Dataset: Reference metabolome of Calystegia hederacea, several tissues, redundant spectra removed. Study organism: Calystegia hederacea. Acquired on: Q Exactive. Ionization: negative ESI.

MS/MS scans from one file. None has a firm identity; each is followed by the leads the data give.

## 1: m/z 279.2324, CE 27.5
low [0-5%]: 59.0136 [C2H3O2-]; 261.2224 [C18H29O-]; 181.1355. top [60-100%]: 279.2325 [C18H31O2- (precursor)].
What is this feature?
Best ion formula, uncertain: C18H31O2-.

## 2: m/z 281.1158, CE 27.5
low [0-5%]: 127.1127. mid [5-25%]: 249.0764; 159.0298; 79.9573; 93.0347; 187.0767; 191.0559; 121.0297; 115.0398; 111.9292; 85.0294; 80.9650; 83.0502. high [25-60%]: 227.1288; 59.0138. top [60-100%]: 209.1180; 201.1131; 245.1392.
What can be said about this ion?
Neutral losses: HCl to 245.1392. Fragments with one fitting formula: 115.0398 C5H7O3-, 93.0347 C6H5O-, 85.0294 C4H5O2-, 83.0502 C5H7O-, 59.0138 C2H3O2-. No confident formula. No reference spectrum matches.

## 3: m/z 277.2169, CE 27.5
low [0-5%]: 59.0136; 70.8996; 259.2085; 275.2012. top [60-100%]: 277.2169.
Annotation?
C18H29O2-; most likely C18H30O2 as [M-H]-. No structure assigned.

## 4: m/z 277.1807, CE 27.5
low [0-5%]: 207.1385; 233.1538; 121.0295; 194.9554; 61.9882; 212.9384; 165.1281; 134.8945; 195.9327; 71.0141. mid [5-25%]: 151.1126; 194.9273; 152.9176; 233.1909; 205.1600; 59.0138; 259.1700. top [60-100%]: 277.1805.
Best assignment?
Ion formula C17H25O3-; adduct and structure open.

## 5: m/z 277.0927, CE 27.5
low [0-5%]: 59.0137 [C2H3O2-]; 111.0451 [C6H7O2-]; 137.0244 [C7H5O3-]; 67.0188 [C4H3O-]; 71.0138 [C3H3O2-]; 155.0351 [C7H7O4-]; 174.0485; 147.0484; 87.0089; 85.0295; 216.9061. mid [5-25%]: 93.0345 [C6H5O-]; 78.9590; 73.0294 [C3H5O2-]; 277.0927 [C11H17O8- (precursor)]. high [25-60%]: 96.9695; 103.0400 [C4H7O3-]. top [60-100%]: 173.0453 [C7H9O5-].
Annotation?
Best ion formula, uncertain: C11H17O8-.

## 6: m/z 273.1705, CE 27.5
low [0-5%]: 176.0110; 209.1180 [C12H17O3-]; 241.1439; 59.0136 [C2H3O2-]; 191.1077 [C12H15O2-]; 83.0140 [C4H3O2-]; 165.1280 [C11H17O-]; 139.1131 [C9H15O-]; 163.1121; 251.0685; 107.0509 [C7H7O-]. top [60-100%]: 273.1704 [C14H25O5- (precursor)].
Which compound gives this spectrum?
Best ion formula, uncertain: C14H25O5-.
Candidates for C14H26O5 [M-H]-, with the chance of each: 12-ethoxy-3-hydroxy-12-oxododecanoic acid, CCOC(=O)CCCCCCCCC(O)CC(=O)O, p=0.14; none of these, p=0.86

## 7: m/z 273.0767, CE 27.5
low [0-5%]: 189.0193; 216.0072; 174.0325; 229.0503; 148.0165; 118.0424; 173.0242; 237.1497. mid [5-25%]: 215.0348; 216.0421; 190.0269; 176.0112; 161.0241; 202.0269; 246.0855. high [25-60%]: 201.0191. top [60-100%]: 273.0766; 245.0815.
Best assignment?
C15H13O5-; most likely C15H14O5 as [M-H]-. No structure assigned.

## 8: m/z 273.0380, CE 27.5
mid [5-25%]: 87.0087 [C3H3O3-]; 241.0114; 129.0195 [C5H5O4-]. high [25-60%]: 110.9854 [CH4O4P-]; 88.9879 [C2HO4-]; 99.0090 [C4H3O3-]; 111.0088 [C5H3O3-]; 59.0137 [C2H3O2-]; 125.0095 [C2H5O6-]; 71.0138 [C3H3O2-]; 173.0094 [C6H5O6-]; 131.0911; 115.0038 [C4H3O4-]. top [60-100%]: 130.0873; 273.0383 [C7H14O9P- (precursor)]; 112.9879 [C4HO4-]; 168.9993; 78.9590 [O3P-].
Which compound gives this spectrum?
Best ion formula, uncertain: C7H14O9P-.

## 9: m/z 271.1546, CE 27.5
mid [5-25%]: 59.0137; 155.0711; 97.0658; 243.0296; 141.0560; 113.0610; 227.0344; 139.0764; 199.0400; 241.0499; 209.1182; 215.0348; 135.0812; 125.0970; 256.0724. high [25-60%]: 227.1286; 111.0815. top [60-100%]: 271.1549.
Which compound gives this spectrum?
Neutral losses: C6H10O4 to 125.0970. Fragments with one fitting formula: 141.0560 C7H9O3-, 113.0610 C6H9O2-, 111.0815 C7H11O-, 97.0658 C6H9O-, 59.0137 C2H3O2-. No confident formula. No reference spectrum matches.

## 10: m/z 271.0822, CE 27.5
low [0-5%]: 142.9985 [C5H3O5-]; 153.0553; 175.0213; 71.0138; 99.0088; 193.0505; 173.0088; 148.0165; 83.0138; 109.0655; 192.0380; 72.9927; 87.0087. mid [5-25%]: 176.0112; 59.0137 [C2H3O2-]; 112.9881 [C4HO4-]. high [25-60%]: 191.0347 [C10H7O4-]. top [60-100%]: 174.0167 [C6H6O6-•].
What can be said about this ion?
Best ion formula, uncertain: C12H15O7-.

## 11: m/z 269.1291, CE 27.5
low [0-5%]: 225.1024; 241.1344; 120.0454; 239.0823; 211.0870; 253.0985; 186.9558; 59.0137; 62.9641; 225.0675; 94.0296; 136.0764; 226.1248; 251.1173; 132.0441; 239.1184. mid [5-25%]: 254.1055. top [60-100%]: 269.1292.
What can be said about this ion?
C16H17N2O2-; most likely C16H18N2O2 as [M-H]-. No structure assigned.

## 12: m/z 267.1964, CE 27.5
low [0-5%]: 143.0710 [C7H11O3-]; 250.1892; 121.0294 [C7H5O2-]; 125.0971 [C8H13O-]; 101.0240 [C4H5O3-]; 57.0345 [C3H5O-]; 71.0139 [C3H3O2-]; 96.9602; 209.0446; 85.0655 [C5H9O-]; 87.0089; 89.0243; 172.1066. mid [5-25%]: 249.1858 [C16H25O2-]; 171.1027 [C9H15O3-]; 195.1389 [C12H19O2-]; 59.0137 [C2H3O2-]. top [60-100%]: 267.1961 [C16H27O3- (precursor)].
Annotation?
Tentatively the lipid FA 16:2;O (C16H28O3, [M-H]-).

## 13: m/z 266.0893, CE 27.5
low [0-5%]: 107.0363 [C4H3N4-]; 92.0253; 135.0519. mid [5-25%]: 266.0893 [C10H12N5O4- (precursor)]. top [60-100%]: 134.0472 [C5H4N5- deprotonated adenine].
Which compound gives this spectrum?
Likely Adenosine, Nc1ncnc2c1ncn2C1OC(CO)C(O)C1O (C10H13N5O4, [M-H]-).
Candidates for C10H13N5O4 [M-H]-, with the chance of each: Adenosine, Nc1ncnc2c1ncn2C1OC(CO)C(O)C1O, p=0.78; none of these, p=0.22

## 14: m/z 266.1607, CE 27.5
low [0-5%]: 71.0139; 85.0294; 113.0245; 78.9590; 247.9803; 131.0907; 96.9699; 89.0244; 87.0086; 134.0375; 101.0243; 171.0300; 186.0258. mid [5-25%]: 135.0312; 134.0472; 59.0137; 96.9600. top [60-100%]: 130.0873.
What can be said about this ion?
Fragments with one fitting formula: 135.0312 C5H3N4O-, 134.0472 C5H4N5-, 130.0873 C6H12NO2-, 59.0137 C2H3O2-. Candidate ion formulas, none certain: C11H24NO6- (60% of fragment height). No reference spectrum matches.

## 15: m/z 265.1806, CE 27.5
low [0-5%]: 96.9600; 149.1332 [C11H17-]; 125.0971; 71.0138; 172.1056; 127.1121; 121.0658; 57.0341; 197.1169. mid [5-25%]: 93.0709 [C7H9-]; 203.1800; 248.1732; 185.1181 [C10H17O3-]; 69.9034. high [25-60%]: 59.0138 [C2H3O2-]. top [60-100%]: 247.1700 [C16H23O2-]; 265.1805 [C16H25O3- (precursor)]; 171.1026 [C9H15O3-].
Annotation?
C16H25O3-; most likely C16H26O3 as [M-H]-. No structure assigned.

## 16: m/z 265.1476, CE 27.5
low [0-5%]: 79.9571. top [60-100%]: 96.9600 [HO4S-]; 265.1475 [C12H25O4S- (precursor)].
Annotation?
[M-H]- of C12H26O4S; probably Dodecyl sulfate, CCCCCCCCCCCCOS(=O)(=O)O or a near isomer. Class: Organic sulfuric acids and derivatives.
Candidates for C12H26O4S [M-H]-, with the chance of each: Dodecyl sulfate, CCCCCCCCCCCCOS(=O)(=O)O, p=0.71; none of these, p=0.29

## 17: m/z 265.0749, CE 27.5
low [0-5%]: 159.0472; 96.9602 [HO4S-]; 178.0869; 93.0344 [C6H5O-]; 113.0247; 98.0248; 137.0245; 161.0457. mid [5-25%]: 59.0138 [C2H3O2-]; 143.0712 [C7H11O3-]; 87.0088 [C3H3O3-]; 99.0815 [C6H11O-]; 85.0295 [C4H5O2-]; 101.0241 [C4H5O3-]; 71.0137 [C3H3O2-]. high [25-60%]: 120.9964 [C3H5O3S-]. top [60-100%]: 265.0747 [C10H17O6S- (precursor)]; 177.0588 [C7H13O3S-].
Best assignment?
C10H17O6S-; most likely C10H18O6S as [M-H]-. No structure assigned.

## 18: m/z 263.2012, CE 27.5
low [0-5%]: 59.0137 [C2H3O2-]; 71.0135 [C3H3O2-]; 219.2128 [C16H27-]; 70.9458; 70.9423; 245.1933; 261.1831. top [60-100%]: 263.2011 [C17H27O2- (precursor)].
What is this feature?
Tentatively the lipid FA 17:3 (C17H28O2, [M-H]-).

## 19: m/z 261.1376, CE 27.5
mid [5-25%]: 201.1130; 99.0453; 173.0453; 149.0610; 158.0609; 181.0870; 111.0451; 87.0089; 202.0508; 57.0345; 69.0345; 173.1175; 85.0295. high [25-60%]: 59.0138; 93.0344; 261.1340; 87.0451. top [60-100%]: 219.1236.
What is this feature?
Fragments with one fitting formula: 111.0451 C6H7O2-, 99.0453 C5H7O2-, 87.0451 C4H7O2-, 85.0295 C4H5O2-, 69.0345 C4H5O-, 59.0138 C2H3O2-, 57.0345 C3H5O-. No confident formula. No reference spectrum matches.

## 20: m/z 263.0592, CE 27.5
low [0-5%]: 171.0662; 263.0592 [C10H15O6S- (precursor)]; 99.0815; 133.0691; 68.9981; 179.0018; 83.0138; 135.0120; 175.0400. mid [5-25%]: 160.9913 [C5H5O4S-]; 101.0608 [C5H9O2-]; 87.0087 [C3H3O3-]; 117.0015 [C4H5O2S-]; 73.0116 [C3H5S-]; 59.0137 [C2H3O2-]. top [60-100%]: 90.9859 [C2H3O2S-].
What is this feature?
Best ion formula, uncertain: C10H15O6S-.

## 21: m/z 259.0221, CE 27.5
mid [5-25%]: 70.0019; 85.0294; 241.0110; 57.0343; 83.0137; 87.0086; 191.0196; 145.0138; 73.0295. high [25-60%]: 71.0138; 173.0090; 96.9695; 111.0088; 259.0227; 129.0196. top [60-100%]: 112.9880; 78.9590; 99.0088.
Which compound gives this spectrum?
Neutral losses: H2O to 241.0110, C6H10O5 to 96.9695, C6H12O6 to 78.9590. Candidate ion formulas, none certain: C6H12O9P- (86% of fragment height). Top candidate: [M-H]- of C6H13O9P. Under C6H12O9P-: main product ions: 173.0090 C6H5O6-, 145.0138 C5H5O5-, 129.0196 C5H5O4-, 112.9880 C4HO4-, 111.0088 C5H3O3-, 99.0088 C4H3O3-, 96.9695 H2O4P-, 87.0086 C3H3O3-, 85.0294 C4H5O2-, 83.0137 C4H3O2-, 78.9590 O3P-, 73.0295 C3H5O2-, 71.0138 C3H3O2-, 57.0343 C3H5O-. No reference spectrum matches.

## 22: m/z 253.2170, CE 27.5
mid [5-25%]: 193.0698; 240.1960; 143.1535; 111.9931; 122.1105; 132.8839. top [60-100%]: 253.2174 [C16H29O2- (precursor)]; 59.0138 [C2H3O2-].
Annotation?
C16H29O2-; most likely C16H30O2 as [M-H]-. No structure assigned.
Candidates for C16H30O2 [M-H]-, with the chance of each: 11Z-Tetradecenyl acetate, CCC=CCCCCCCCCCCOC(C)=O, p=0.23; none of these, p=0.77

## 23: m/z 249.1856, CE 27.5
low [0-5%]: 59.0137 [C2H3O2-]; 204.0422; 205.1595 [C14H21O-]; 205.1956; 231.1756 [C16H23O-]; 71.0137 [C3H3O2-]; 219.0663; 81.9059; 57.0619; 232.1149. top [60-100%]: 249.1856 [C16H25O2- (precursor)].
Which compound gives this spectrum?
Tentatively the lipid FA 16:3 (C16H26O2, [M-H]-).

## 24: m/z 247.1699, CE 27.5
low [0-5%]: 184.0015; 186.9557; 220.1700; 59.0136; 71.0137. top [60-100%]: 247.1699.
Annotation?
Best ion formula, uncertain: C16H23O2-.

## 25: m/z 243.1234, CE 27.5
low [0-5%]: 119.0500 [C8H7O-]; 97.0296 [C5H5O2-]; 71.0501 [C4H7O-]; 226.1160; 109.0657; 97.0656; 155.1439; 59.0137; 110.0376; 208.1063. mid [5-25%]: 181.1233 [C11H17O2-]; 99.0088 [C4H3O3-]; 199.1337 [C11H19O3-]; 125.0972 [C8H13O-]; 163.1126 [C11H15O-]. high [25-60%]: 225.1129 [C12H17O4-]; 207.1024 [C12H15O3-]. top [60-100%]: 243.1233 [C12H19O5- (precursor)].
What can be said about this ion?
Tentatively 4-Oxododecanedioic acid, O=C(O)CCCCCCCC(=O)CCC(=O)O (C12H20O5, [M-H]-).
Candidates for C12H20O5 [M-H]-, with the chance of each: 4-Oxododecanedioic acid, O=C(O)CCCCCCCC(=O)CCC(=O)O, p=0.69; 2,3,5,5-tetramethyl-4-oxooctanedioic acid, CC(C(=O)O)C(C)C(=O)C(C)(C)CCC(=O)O, p=0.04; none of these, p=0.27
